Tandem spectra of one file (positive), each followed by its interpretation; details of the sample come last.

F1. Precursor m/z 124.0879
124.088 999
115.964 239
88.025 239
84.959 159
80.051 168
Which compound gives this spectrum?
Best ion formula, uncertain: C6H10N3+. A better scan would help confirm this. It comes off at 454 s.

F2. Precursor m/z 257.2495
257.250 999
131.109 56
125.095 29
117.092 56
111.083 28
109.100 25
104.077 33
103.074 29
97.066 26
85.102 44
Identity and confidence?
Best ion formula, uncertain: C16H33O2+. It comes off at 440 s.

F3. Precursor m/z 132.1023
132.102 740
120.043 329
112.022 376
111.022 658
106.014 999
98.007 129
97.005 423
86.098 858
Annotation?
Composition C6H14NO2+; not identified further. A better scan would help confirm this. Some main peaks are unassigned, so the spectrum may be mixed. It comes off at 443 s.

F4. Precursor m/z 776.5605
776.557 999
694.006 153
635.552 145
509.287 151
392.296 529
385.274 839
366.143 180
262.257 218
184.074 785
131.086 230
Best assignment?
C45H79NO7P+; most likely C45H78NO7P as [M+H]+. No structure assigned. Class: Glycerophospholipids. It comes off at 404 s.
Annotated peaks: 776.557 C45H79NO7P+ (precursor); 184.074 C5H15NO4P+; 131.086 C10H11+

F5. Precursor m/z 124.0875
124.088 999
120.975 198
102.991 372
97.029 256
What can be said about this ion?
Best ion formula, uncertain: C6H10N3+. It comes off at 414 s.

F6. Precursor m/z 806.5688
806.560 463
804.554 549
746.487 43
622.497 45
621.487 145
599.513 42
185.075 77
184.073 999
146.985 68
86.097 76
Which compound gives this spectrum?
C46H81NO8P+; most likely C46H80NO8P as [M+H]+. No structure assigned. Class: Glycerophospholipids. It comes off at 431 s.
Annotated peaks: 184.073 C5H15NO4P+; 146.985 C4H4O4P+; 86.097 C5H12N+

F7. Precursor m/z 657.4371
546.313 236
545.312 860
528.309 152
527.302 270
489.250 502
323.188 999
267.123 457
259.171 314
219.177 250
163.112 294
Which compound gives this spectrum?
Tentatively CC(C)(C)c1cc(CCC(=O)OCC(CO)(CO)COC(=O)CCc2cc(C(C)(C)C)c(O)c(C(C)(C)C)c2)cc(C(C)(C)C)c1O or a related isomer (C39H60O8, [M+H]+). It comes off at 420 s.
Annotated peaks: 545.312 C31H45O8+ (loss of C8H16); 528.309 C31H44O7+•; 527.302 C31H43O7+ (loss of C8H18O); 489.250 C27H37O8+ (loss of C12H24); 323.188 C18H27O5+; 267.123 C14H19O5+; 259.171 C17H23O2+; 163.112 C11H15O+
Ranked candidates for C39H60O8 [M+H]+: 0.35 CC(C)(C)c1cc(CCC(=O)OCC(CO)(CO)COC(=O)CCc2cc(C(C)(C)C)c(O)c(C(C)(C)C)c2)cc(C(C)(C)C)c1O; 0.04 CC(C)(C)c1cc(CCC(=O)OCC(C)(COC(=O)CCc2cc(C(C)(C)C)c(O)c(C(C)(C)C)c2)C(O)O)cc(C(C)(C)C)c1O; 0.61 not listed

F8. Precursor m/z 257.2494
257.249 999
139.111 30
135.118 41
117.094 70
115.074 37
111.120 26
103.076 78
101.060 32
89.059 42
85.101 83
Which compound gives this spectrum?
Composition C16H33O2+; not identified further. It comes off at 441 s.

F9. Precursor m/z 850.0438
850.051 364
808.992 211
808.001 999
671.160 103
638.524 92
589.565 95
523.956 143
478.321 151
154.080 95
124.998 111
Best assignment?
Precursor loses C3H6 to 808.001. It comes off at 431 s.

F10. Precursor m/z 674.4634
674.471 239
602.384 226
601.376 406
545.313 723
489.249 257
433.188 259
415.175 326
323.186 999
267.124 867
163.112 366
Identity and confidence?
Likely CC(C)(C)c1cc(CCC(=O)OCC(CO)(CO)COC(=O)CCc2cc(C(C)(C)C)c(O)c(C(C)(C)C)c2)cc(C(C)(C)C)c1O (C39H60O8, [M+NH4]+). Class: Benzene and substituted derivatives. It comes off at 423 s.
Annotated peaks: 674.471 C39H64NO8+ (precursor); 602.384 C35H54O8+•; 601.376 C35H53O8+ (loss of C4H11N); 545.313 C31H45O8+ (loss of C8H19N); 489.249 C27H37O8+ (loss of C12H27N); 433.188 C23H29O8+; 323.186 C18H27O5+; 267.124 C14H19O5+; 163.112 C11H15O+
Ranked candidates for C39H60O8 [M+NH4]+: 0.70 CC(C)(C)c1cc(CCC(=O)OCC(CO)(CO)COC(=O)CCc2cc(C(C)(C)C)c(O)c(C(C)(C)C)c2)cc(C(C)(C)C)c1O; 0.30 not listed

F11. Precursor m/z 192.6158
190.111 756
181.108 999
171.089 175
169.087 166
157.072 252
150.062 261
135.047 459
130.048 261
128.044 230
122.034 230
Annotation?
Unknown. It comes off at 397 s.

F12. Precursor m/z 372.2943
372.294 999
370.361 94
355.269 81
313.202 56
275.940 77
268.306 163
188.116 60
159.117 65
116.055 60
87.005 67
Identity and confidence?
Precursor loses NH3 to 355.269. It comes off at 417 s.

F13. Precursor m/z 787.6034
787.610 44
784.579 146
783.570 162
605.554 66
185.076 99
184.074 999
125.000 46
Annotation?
Best ion formula, uncertain: C44H85NO8P+. What was isolated is the M+1 isotope of that ion. It comes off at 447 s.

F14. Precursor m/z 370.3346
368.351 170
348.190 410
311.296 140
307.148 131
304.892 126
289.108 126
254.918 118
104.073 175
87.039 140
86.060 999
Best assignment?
Best ion formula, uncertain: C22H44NO3+. It comes off at 425 s.

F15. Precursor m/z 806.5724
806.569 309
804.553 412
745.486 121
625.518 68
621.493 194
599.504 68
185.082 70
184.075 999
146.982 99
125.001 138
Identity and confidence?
C46H81NO8P+; most likely C46H80NO8P as [M+H]+. No structure assigned. It comes off at 429 s.
Annotated peaks: 806.569 C46H81NO8P+ (precursor); 599.504 C39H67O4+; 185.082 C9H13O4+; 125.001 C2H6O4P+

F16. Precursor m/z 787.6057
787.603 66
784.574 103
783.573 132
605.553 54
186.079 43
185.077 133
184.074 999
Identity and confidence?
Best ion formula, uncertain: C44H85NO8P+. Class: Glycerophospholipids. What was isolated is the M+1 isotope of that ion. It comes off at 461 s.

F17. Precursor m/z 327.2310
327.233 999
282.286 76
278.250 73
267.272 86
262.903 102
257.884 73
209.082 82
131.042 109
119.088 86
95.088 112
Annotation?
Composition C20H32NaO2+; not identified further. This ion alone may not settle the call. It comes off at 400 s.

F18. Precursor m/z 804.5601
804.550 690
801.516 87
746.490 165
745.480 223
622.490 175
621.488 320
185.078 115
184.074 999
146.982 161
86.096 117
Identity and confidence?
Best ion formula, uncertain: C46H79NO8P+. Class: Glycerophospholipids. It comes off at 438 s.
Annotated peaks: 804.550 C46H79NO8P+ (precursor); 746.490 C43H71O8P+•; 745.480 C43H70O8P+ (loss of C3H9N); 184.074 C5H15NO4P+; 86.096 C5H12N+

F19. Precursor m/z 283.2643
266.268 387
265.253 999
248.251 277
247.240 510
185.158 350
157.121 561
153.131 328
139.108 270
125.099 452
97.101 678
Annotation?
Precursor loses H2O to 265.253. Small ions: 97.101 C7H13+. It comes off at 458 s.

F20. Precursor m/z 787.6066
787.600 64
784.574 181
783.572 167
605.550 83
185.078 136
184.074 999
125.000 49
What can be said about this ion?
Composition C44H85NO8P+; not identified further. Class: Glycerophospholipids. What was isolated is the M+1 isotope of that ion. It comes off at 457 s.

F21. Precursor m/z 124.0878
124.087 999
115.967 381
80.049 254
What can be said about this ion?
C6H10N3+; most likely C6H9N3 as [M+H]+. No structure assigned. It comes off at 433 s.

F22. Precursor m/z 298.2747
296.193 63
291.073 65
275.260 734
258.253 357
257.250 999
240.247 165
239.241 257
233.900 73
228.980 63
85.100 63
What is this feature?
Composition C18H36NO2+; not identified further. A better scan would help confirm this. It comes off at 440 s.

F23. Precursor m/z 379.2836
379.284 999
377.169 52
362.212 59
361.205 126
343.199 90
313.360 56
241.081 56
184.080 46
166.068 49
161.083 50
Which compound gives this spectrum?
Composition C21H40NaO4+; not identified further. This ion alone may not settle the call. It comes off at 402 s.

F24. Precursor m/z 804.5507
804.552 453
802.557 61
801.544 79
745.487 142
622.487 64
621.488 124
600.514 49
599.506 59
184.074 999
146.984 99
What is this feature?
C46H79NO8P+; most likely C46H78NO8P as [M+H]+. No structure assigned. Class: Glycerophospholipids. It comes off at 435 s.
Annotated peaks: 804.552 C46H79NO8P+ (precursor); 745.487 C43H70O8P+ (loss of C3H9N); 599.506 C39H67O4+; 184.074 C5H15NO4P+; 146.984 C4H4O4P+

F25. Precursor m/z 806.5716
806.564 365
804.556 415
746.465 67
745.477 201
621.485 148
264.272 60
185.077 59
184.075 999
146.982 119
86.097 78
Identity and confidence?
C46H81NO8P+; most likely C46H80NO8P as [M+H]+. No structure assigned. Class: Glycerophospholipids. It comes off at 437 s.
Annotated peaks: 806.564 C46H81NO8P+ (precursor); 621.485 C34H70O7P+ (loss of C12H11NO); 184.075 C5H15NO4P+; 86.097 C5H12N+

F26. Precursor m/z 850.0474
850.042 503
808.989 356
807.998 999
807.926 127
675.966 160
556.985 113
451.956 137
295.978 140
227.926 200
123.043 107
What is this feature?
Precursor loses C3H6 to 807.998. It comes off at 450 s.

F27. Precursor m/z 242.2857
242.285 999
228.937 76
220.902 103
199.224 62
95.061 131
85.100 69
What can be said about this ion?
Best ion formula, uncertain: C16H36N+. It comes off at 418 s.

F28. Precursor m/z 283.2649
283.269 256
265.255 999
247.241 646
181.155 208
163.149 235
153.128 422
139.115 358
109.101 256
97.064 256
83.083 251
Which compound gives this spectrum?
Composition C18H35O2+; not identified further. It comes off at 459 s.

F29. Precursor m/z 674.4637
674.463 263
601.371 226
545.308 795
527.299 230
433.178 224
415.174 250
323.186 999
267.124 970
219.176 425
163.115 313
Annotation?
Composition C39H64NO8+; not identified further. A better scan would help confirm this. It comes off at 425 s.

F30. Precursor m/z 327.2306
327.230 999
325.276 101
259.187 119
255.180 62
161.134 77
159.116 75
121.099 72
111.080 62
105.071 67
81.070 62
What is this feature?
Composition C20H32NaO2+; not identified further. This ion alone may not settle the call. It comes off at 398 s.

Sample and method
Sample origin: Mus musculus
MS platform: maXis
Run details: material: brain; treatment: poly I:C, no Streptococcus
Project: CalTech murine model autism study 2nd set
